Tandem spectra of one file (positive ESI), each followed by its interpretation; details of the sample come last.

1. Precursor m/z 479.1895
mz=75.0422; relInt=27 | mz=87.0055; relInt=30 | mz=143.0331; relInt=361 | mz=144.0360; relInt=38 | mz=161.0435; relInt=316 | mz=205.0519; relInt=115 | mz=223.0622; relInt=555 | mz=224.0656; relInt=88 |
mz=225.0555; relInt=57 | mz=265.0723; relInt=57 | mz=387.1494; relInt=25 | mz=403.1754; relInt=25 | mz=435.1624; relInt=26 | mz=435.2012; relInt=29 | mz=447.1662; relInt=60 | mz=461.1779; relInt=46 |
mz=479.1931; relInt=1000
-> Small ions: 161.0435 C6H9O5+, 143.0331 C6H7O4+. Elutes at 6.2 min.

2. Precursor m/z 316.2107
mz=114.0906; relInt=1000; label=C6H12NO+ | mz=129.0902; relInt=415; label=C7H13O2+ | mz=146.1167; relInt=242; label=C7H16NO2+ | mz=189.1110; relInt=48; label=C9H17O4+ | mz=284.1841; relInt=280; label=C15H26NO4+ loss of CH4O
-> C16H30NO5+; most likely C16H29NO5 as [M+H]+. No structure assigned. Class: Fatty Acyls. Elutes at 6.6 min.
Possible structures for C16H29NO5 [M+H]+ (probability): O=C(O)CCCCCCCCC(=O)NCCCCCC(=O)O (in silico): 0.04; COC(=O)CCCCCCC(=O)NCCCCCC(=O)OC (in silico): 0.03; COC(=O)CCCCCNC(=O)CCCCCCCC(=O)O (in silico): 0.03; other: 0.90

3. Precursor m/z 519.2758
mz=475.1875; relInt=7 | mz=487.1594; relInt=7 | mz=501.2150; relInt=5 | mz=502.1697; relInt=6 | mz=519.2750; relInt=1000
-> Composition C23H44NaO11+; not identified further. Another ion of the same compound would help confirm this. Elutes at 6.5 min.

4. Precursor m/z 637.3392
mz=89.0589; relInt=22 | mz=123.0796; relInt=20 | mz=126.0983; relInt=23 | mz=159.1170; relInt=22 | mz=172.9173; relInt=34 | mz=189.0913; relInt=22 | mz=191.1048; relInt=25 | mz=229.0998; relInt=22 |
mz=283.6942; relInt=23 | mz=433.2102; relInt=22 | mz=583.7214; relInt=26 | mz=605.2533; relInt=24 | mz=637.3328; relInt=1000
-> Composition C28H54NaO14+; not identified further. Another ion of the same compound would help confirm this. Elutes at 6.2 min.

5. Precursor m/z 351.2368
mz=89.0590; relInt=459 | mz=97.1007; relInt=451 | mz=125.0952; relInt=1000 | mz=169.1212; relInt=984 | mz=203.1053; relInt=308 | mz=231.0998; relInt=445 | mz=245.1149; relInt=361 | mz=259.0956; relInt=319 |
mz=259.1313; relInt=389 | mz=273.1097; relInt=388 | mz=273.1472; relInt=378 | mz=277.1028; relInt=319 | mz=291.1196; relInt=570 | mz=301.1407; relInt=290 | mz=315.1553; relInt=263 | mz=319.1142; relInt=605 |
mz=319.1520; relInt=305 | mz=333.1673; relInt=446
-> C17H35O7+; most likely C17H34O7 as [M+H]+. No structure assigned. Elutes at 6.6 min.

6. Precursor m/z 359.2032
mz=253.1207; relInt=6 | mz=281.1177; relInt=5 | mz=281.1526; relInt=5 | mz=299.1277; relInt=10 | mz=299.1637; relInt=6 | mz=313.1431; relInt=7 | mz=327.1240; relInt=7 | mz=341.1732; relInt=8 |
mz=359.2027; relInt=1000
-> Composition C14H27N6O5+; not identified further. A better scan would help confirm this. Elutes at 6.3 min.

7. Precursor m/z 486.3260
mz=52.0137; relInt=75 | mz=69.9561; relInt=80 | mz=72.0175; relInt=80 | mz=89.0597; relInt=215; label=C4H9O2+ | mz=111.0805; relInt=201; label=C7H11O+ | mz=115.0751; relInt=199; label=C6H11O2+ | mz=117.0540; relInt=983; label=C5H9O3+ | mz=125.8785; relInt=74 |
mz=133.0864; relInt=148 | mz=141.0804; relInt=115 | mz=143.1067; relInt=252; label=C8H15O2+ | mz=155.1057; relInt=364; label=C9H15O2+ | mz=370.3523; relInt=89 | mz=412.2225; relInt=1000 | mz=454.1833; relInt=147 | mz=463.8024; relInt=76 |
mz=479.9964; relInt=142 | mz=483.9024; relInt=83
-> C22H48NO10+; most likely C22H44O10 as [M+NH4]+. No structure assigned. A better scan would help confirm this. Elutes at 6.2 min.

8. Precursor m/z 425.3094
mz=59.0487; relInt=1000; label=C3H7O+ | mz=115.0747; relInt=74; label=C6H11O2+ | mz=117.0904; relInt=897; label=C6H13O2+ | mz=141.0536; relInt=73; label=C7H9O3+ | mz=175.1322; relInt=173; label=C9H19O3+ | mz=231.0994; relInt=60 | mz=283.1313; relInt=58 | mz=287.0891; relInt=59 |
mz=287.1269; relInt=92 | mz=301.1415; relInt=70 | mz=305.1365; relInt=61 | mz=315.1239; relInt=128 | mz=333.1324; relInt=71 | mz=347.1476; relInt=78 | mz=365.1629; relInt=67 | mz=379.1838; relInt=69 |
mz=381.1870; relInt=90 | mz=393.1542; relInt=103
-> [M+H]+ of C21H44O8, probably PPG (7), CC(O)COC(C)COC(C)COC(C)COC(C)COC(C)COC(C)CO. Class: Organooxygen compounds. Elutes at 6.5 min.
Possible structures for C21H44O8 [M+H]+ (probability): PPG (7), CC(O)COC(C)COC(C)COC(C)COC(C)COC(C)COC(C)CO: 0.83; CC(O)COCC(C)OCC(C)OCC(C)OCC(C)OCC(C)OCC(C)O: 0.07; other: 0.10

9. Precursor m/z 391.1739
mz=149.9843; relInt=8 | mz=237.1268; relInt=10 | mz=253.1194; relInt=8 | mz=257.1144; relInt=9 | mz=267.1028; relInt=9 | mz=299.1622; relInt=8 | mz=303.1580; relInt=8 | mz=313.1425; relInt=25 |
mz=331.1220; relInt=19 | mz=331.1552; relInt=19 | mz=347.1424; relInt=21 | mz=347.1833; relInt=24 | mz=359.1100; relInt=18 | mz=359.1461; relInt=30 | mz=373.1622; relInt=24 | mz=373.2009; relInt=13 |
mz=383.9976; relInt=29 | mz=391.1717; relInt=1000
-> C21H27O7+; most likely C21H26O7 as [M+H]+. No structure assigned. Elutes at 6.5 min.

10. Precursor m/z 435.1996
mz=269.1147; relInt=142; label=C17H17O3+ | mz=297.1088; relInt=186 | mz=297.1454; relInt=147 | mz=315.1201; relInt=193; label=C18H19O5+ | mz=325.1045; relInt=134 | mz=325.1401; relInt=214 | mz=329.1367; relInt=173; label=C19H21O5+ | mz=329.1721; relInt=144; label=C20H25O4+ |
mz=343.1144; relInt=158 | mz=343.1519; relInt=167; label=C20H23O5+ loss of C3H8O3 | mz=357.1316; relInt=200; label=C20H21O6+ loss of C3H10O2 | mz=357.1673; relInt=177; label=C21H25O5+ loss of C2H6O3 | mz=375.1408; relInt=236; label=C20H23O7+ loss of C3H8O | mz=391.1721; relInt=244; label=C21H27O7+ loss of C2H4O | mz=403.1326; relInt=303 | mz=403.1836; relInt=159 |
mz=417.1472; relInt=148 | mz=435.1984; relInt=1000; label=C23H31O8+ (precursor)
-> C23H31O8+; most likely C23H30O8 as [M+H]+. No structure assigned. A better scan would help confirm this. Elutes at 6.4 min.

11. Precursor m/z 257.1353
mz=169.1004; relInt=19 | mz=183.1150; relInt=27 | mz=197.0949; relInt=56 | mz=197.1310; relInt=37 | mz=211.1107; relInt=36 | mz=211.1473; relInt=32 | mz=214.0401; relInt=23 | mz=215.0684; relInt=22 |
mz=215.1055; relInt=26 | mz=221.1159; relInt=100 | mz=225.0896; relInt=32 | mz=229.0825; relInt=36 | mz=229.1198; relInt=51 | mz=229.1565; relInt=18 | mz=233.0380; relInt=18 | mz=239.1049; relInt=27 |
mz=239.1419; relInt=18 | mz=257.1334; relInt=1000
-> Composition C11H22NaO5+; not identified further. Another ion of the same compound would help confirm this. Elutes at 6.3 min.

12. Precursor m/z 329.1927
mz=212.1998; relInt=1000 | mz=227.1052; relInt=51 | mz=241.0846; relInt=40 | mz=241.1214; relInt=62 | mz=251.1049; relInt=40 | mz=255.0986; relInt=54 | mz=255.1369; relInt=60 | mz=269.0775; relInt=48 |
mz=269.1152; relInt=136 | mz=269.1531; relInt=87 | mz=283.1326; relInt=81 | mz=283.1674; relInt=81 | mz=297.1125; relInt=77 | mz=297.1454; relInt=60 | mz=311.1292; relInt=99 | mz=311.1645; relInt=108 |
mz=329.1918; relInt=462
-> Composition C15H30NaO6+; not identified further. Another ion of the same compound would help confirm this. Elutes at 6.4 min.

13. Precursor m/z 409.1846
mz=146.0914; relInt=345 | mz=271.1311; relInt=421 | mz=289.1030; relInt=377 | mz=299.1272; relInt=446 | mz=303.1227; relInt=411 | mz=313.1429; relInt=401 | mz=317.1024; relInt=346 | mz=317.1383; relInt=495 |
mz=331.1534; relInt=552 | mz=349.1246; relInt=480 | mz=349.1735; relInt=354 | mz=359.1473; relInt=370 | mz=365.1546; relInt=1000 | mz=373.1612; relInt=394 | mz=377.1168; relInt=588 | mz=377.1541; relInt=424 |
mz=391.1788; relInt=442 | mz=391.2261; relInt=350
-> Composition C21H29O8+; not identified further. A better scan would help confirm this. Elutes at 6.4 min.

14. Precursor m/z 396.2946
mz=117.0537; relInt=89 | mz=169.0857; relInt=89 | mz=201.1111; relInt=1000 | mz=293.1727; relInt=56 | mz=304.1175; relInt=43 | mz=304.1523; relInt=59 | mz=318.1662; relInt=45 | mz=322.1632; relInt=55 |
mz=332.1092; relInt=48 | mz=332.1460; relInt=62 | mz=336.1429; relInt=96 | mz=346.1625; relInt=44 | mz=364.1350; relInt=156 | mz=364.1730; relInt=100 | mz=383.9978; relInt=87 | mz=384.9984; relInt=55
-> Formula candidates: C19H42NO7+, score 0.08. Small ions: 117.0537 C5H9O3+. Elutes at 6.6 min.

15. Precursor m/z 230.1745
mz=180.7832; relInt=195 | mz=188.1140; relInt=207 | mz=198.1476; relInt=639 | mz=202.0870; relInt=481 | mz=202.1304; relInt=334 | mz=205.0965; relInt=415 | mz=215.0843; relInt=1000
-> Composition C12H24NO3+; not identified further. A better scan would help confirm this. Elutes at 6.5 min.

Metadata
Source given for the study: environmental samples
MS platform: LTQ Orbitrap Elite
Material: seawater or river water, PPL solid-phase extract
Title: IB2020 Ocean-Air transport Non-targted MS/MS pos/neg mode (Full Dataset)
